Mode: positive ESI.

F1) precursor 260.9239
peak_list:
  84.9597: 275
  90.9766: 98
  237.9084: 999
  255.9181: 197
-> Reads as inorganic or metal-containing ion. Estimated probability 0.80. tR 265 s.

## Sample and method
Sample origin: Homo sapiens
MS platform: Q Exactive
Method: Kinetex 1.3 um C18
Dose: dilution factor 125
Material: serum (NIST SRM 1950)
Extract: 80% ethanol
Data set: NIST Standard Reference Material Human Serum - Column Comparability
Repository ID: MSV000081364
